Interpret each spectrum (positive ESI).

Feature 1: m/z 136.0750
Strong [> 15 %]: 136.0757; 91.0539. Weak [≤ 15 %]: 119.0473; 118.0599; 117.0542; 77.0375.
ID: Best ion formula, uncertain: C8H10NO+. A better scan would help confirm this. Confidence 0.86. RT 0.5 min.
Fragment ions: 77.0375 = C6H5+; 91.0539 = C7H7+; 136.0757 = precursor

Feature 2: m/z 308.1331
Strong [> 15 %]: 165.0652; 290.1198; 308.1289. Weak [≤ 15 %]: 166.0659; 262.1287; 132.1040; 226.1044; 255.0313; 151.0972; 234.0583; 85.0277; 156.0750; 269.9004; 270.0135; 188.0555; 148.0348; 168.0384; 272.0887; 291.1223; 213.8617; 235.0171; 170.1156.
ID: Best ion formula, uncertain: C12H22NO8+. A better scan would help confirm this. Much of the strong signal is not assigned to this ion. RT 0.6 min.

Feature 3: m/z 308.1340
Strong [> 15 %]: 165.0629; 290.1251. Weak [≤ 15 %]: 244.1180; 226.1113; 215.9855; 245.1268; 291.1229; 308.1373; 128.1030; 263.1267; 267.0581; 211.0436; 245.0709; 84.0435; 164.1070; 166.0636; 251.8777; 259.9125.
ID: Ion C12H22NO8+, likely [M+H]+ of C12H21NO8; structure open. Class: Carboxylic acids and derivatives. A better scan would help confirm this. Confidence 0.90. RT 0.7 min.
Fragment ions: 244.1180 = C11H18NO5+

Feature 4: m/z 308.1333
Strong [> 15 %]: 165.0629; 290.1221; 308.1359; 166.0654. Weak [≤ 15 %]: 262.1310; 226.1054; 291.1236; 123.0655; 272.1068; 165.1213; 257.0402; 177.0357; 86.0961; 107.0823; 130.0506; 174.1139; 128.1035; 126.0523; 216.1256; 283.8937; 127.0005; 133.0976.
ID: Ion C12H22NO8+, likely [M+H]+ of C12H21NO8; structure open. A better scan would help confirm this. Confidence 0.86. RT 0.7 min.
Fragment ions: 86.0961 = C5H12N+; 123.0655 = C4H11O4+; 130.0506 = C5H8NO3+; 290.1221 = C12H20NO7+; 308.1359 = precursor

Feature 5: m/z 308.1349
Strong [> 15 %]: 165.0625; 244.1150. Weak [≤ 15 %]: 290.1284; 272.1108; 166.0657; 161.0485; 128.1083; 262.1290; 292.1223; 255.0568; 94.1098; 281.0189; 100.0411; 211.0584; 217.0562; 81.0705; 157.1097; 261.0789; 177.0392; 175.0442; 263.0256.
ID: Best ion formula, uncertain: C12H22NO8+. A better scan would help confirm this. Confidence 0.58. RT 0.7 min.
Fragment ions: 262.1290 = C11H20NO6+

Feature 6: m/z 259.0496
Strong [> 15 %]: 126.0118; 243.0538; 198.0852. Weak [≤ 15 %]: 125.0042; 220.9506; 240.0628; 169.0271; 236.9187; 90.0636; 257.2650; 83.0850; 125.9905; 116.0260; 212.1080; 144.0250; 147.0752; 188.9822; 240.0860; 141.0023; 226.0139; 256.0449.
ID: Ion C8H11N4O4S+, likely [M+H]+ of C8H10N4O4S; structure open. A better scan would help confirm this. Confidence 0.78. RT 0.7 min.
Candidates for C8H10N4O4S [M+H]+, with the chance of each: CON=C(C(=O)NCC(=O)O)c1csc(N)n1 (in silico): 0.14; something else: 0.86
Fragment ions: 83.0850 = C6H11+; 125.0042 = C4H3N3S+•; 126.0118 = C4H4N3S+

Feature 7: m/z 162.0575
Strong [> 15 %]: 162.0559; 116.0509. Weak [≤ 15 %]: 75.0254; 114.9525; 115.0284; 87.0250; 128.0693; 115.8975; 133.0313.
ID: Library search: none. Formula: undetermined. Neutral losses: H2S to 128.0693, CH2O2 to 116.0509, C2H5NO2 to 87.0250. RT 0.7 min.

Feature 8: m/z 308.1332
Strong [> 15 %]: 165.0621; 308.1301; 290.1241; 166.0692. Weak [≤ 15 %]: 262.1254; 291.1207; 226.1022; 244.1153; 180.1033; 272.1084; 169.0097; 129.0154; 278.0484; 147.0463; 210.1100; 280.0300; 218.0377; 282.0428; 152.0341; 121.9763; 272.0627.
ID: Ion C12H22NO8+, likely [M+H]+ of C12H21NO8; structure open. Class: Carboxylic acids and derivatives. A better scan would help confirm this. Confidence 0.87. RT 0.7 min.
Fragment ions: 290.1241 = C12H20NO7+; 308.1301 = precursor

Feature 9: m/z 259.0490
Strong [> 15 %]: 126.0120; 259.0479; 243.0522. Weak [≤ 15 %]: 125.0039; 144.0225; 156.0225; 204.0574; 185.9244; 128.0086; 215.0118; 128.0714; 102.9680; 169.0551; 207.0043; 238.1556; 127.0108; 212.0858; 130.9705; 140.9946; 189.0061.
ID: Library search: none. Tentative formulas, best first: C8H11N4O4S+, score 0.09. RT 0.7 min.

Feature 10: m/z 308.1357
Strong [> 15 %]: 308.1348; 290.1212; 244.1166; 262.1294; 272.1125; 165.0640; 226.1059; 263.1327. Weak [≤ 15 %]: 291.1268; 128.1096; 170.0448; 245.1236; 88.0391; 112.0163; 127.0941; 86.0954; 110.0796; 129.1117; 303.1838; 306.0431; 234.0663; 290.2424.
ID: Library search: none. Formula: undetermined. Neutral losses: CH2O2 to 262.1294. By mass alone: 88.0391 C3H6NO2+. RT 0.7 min.

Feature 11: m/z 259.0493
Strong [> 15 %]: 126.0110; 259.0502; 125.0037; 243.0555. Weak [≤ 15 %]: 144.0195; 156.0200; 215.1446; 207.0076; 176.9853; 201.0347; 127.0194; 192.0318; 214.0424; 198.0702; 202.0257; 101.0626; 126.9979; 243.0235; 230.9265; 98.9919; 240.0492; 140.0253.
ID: Ion C8H11N4O4S+, likely [M+H]+ of C8H10N4O4S; structure open. A better scan would help confirm this. Confidence 0.78. RT 0.7 min.
Candidates for C8H10N4O4S [M+H]+, with the chance of each: CON=C(C(=O)NCC(=O)O)c1csc(N)n1 (in silico): 0.14; something else: 0.86
Fragment ions: 125.0037 = C4H3N3S+•; 126.0110 = C4H4N3S+; 192.0318 = C6H10NO4S+; 259.0502 = precursor

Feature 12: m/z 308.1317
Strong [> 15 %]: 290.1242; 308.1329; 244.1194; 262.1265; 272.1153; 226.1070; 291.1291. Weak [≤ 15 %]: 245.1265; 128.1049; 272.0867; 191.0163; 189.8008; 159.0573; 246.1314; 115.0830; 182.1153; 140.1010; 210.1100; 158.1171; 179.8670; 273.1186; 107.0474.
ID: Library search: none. Formula: undetermined. Neutral losses: CH2O2 to 262.1265. By mass alone: 158.1171 C8H16NO2+. RT 0.8 min.

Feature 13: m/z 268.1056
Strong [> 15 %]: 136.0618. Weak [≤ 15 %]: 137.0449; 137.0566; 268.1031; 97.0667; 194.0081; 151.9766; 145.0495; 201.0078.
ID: [M+H]+ of C10H13N5O4, probably Adenosine, Nc1ncnc2c1ncn2C1OC(CO)C(O)C1O. Confidence 0.90. RT 0.8 min.
Candidates for C10H13N5O4 [M+H]+, with the chance of each: Adenosine, Nc1ncnc2c1ncn2C1OC(CO)C(O)C1O: 0.90; something else: 0.10
Fragment ions: 136.0618 = C5H6N5+ protonated adenine; 137.0449 = C5H5N4O+; 145.0495 = C6H9O4+; 268.1031 = precursor

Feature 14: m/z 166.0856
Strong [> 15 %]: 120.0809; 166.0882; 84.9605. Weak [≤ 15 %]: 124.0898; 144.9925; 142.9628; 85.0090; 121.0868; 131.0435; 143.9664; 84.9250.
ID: [M+H]+ of C9H11NO2, probably Phenylalanine, NC(Cc1ccccc1)C(=O)O. Class: Carboxylic acids and derivatives. Confidence 0.86. RT 0.9 min.
Candidates for C9H11NO2 [M+H]+, with the chance of each: Phenylalanine, NC(Cc1ccccc1)C(=O)O: 0.86; something else: 0.14
Fragment ions: 120.0809 = C8H10N+ phenylalanine immonium

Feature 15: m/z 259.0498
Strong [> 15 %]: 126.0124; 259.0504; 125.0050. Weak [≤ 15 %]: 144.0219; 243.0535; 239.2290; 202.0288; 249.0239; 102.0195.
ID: Ion C8H11N4O4S+, likely [M+H]+ of C8H10N4O4S; structure open. Confidence 0.82. RT 0.9 min.
Candidates for C8H10N4O4S [M+H]+, with the chance of each: CON=C(C(=O)NCC(=O)O)c1csc(N)n1 (in silico): 0.19; something else: 0.81
Fragment ions: 125.0050 = C6H5OS+; 126.0124 = C4H4N3S+; 144.0219 = C4H6N3OS+; 259.0504 = precursor

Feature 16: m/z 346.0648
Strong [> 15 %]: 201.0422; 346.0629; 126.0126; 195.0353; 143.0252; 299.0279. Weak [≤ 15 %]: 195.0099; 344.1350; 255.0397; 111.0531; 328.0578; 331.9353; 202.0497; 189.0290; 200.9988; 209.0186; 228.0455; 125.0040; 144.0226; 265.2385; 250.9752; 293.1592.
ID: Best ion formula, uncertain: C11H16N5O4S2+. A better scan would help confirm this. RT 1.6 min.

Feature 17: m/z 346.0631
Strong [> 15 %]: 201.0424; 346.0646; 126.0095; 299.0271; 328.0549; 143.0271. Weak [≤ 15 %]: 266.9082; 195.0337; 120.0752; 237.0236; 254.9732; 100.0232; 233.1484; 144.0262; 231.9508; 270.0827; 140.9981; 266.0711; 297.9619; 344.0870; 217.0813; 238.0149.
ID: Composition C11H16N5O4S2+; not identified further. A better scan would help confirm this. RT 1.6 min.

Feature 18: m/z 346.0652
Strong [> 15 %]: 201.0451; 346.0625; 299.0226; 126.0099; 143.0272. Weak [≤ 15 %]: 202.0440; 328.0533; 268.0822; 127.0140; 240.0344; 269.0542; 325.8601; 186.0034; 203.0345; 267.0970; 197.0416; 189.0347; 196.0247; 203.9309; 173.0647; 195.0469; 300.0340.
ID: Ion C11H16N5O4S2+, likely [M+H]+ of C11H15N5O4S2; structure open. A better scan would help confirm this. Confidence 0.83. RT 1.6 min.
Candidates for C11H15N5O4S2 [M+H]+, with the chance of each: CON=C(C(=O)NCC1NC(C(=O)O)CS1)c1csc(N)n1 (in silico): 0.14; something else: 0.86
Fragment ions: 143.0272 = C5H7N2OS+; 186.0034 = C7H8NOS2+; 197.0416 = C5H13N2O2S2+; 201.0451 = C8H11NO3S+•; 202.0440 = C10H8N3S+; 328.0533 = C11H14N5O3S2+; 346.0625 = precursor

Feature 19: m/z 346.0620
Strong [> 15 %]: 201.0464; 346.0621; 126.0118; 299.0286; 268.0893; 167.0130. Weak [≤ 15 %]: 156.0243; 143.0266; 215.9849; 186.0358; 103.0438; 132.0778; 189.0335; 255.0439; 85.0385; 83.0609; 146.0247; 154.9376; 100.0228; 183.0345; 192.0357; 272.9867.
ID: Composition C11H16N5O4S2+; not identified further. A better scan would help confirm this. RT 1.7 min.

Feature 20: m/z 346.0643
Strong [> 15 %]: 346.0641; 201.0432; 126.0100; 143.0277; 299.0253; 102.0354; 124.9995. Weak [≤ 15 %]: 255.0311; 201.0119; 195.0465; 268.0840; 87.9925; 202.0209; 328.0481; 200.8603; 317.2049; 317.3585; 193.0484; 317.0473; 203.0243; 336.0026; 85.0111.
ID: Ion C11H16N5O4S2+, likely [M+H]+ of C11H15N5O4S2; structure open. A better scan would help confirm this. Confidence 0.87. RT 1.7 min.
Candidates for C11H15N5O4S2 [M+H]+, with the chance of each: CON=C(C(=O)NCC1NC(C(=O)O)CS1)c1csc(N)n1 (in silico): 0.14; something else: 0.86
Fragment ions: 85.0111 = C4H5S+; 143.0277 = C5H7N2OS+; 201.0432 = C6H9N4O2S+; 202.0209 = C5H8N5S2+; 203.0243 = C7H9NO4S+•; 255.0311 = C9H9N3O4S+•; 299.0253 = C10H11N4O3S2+; 346.0641 = precursor

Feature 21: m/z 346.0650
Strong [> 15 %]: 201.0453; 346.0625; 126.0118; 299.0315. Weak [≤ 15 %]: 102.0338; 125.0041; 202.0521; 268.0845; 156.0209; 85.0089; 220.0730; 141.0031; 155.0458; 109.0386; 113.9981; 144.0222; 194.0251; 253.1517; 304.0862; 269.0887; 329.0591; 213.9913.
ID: Ion C11H16N5O4S2+, likely [M+H]+ of C11H15N5O4S2; structure open. A better scan would help confirm this. Confidence 0.88. RT 1.7 min.
Candidates for C11H15N5O4S2 [M+H]+, with the chance of each: CON=C(C(=O)NCC1NC(C(=O)O)CS1)c1csc(N)n1 (in silico): 0.14; something else: 0.86
Fragment ions: 102.0338 = C7H4N+; 109.0386 = C5H5N2O+; 125.0041 = C4H3N3S+•; 126.0118 = C4H4N3S+; 144.0222 = C4H6N3OS+; 201.0453 = C8H11NO3S+•; 202.0521 = C8H12NO3S+; 213.9913 = C6H4N3O4S+; 268.0845 = C10H14N5O2S+; 346.0625 = precursor

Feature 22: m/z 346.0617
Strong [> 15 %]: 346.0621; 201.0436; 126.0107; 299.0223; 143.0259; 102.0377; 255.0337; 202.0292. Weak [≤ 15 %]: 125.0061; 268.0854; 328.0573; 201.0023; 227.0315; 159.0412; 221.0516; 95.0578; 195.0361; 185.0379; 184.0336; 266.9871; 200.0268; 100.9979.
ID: Ion C11H16N5O4S2+, likely [M+H]+ of C11H15N5O4S2; structure open. A better scan would help confirm this. Confidence 0.89. RT 1.7 min.
Candidates for C11H15N5O4S2 [M+H]+, with the chance of each: CON=C(C(=O)NCC1NC(C(=O)O)CS1)c1csc(N)n1 (in silico): 0.14; something else: 0.86
Fragment ions: 100.9979 = C2HN2O3+; 102.0377 = C4H8NS+; 125.0061 = C6H5OS+; 185.0379 = C7H9N2O2S+; 195.0361 = C4H11N4OS2+; 201.0023 = C6H7N3OS2+•; 201.0436 = C6H9N4O2S+; 202.0292 = C8H10O4S+•; 221.0516 = C6H13N4OS2+; 268.0854 = C10H14N5O2S+; 346.0621 = precursor

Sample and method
Organism or sample type: Homo sapiens
Instrument: maXis impact HD
Study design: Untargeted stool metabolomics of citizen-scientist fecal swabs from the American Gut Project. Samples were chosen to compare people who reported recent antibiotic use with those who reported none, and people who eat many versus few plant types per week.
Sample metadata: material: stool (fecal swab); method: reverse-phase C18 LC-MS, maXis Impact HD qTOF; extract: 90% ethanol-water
Project: American Gut Phase 1 - Metabolomics
Repository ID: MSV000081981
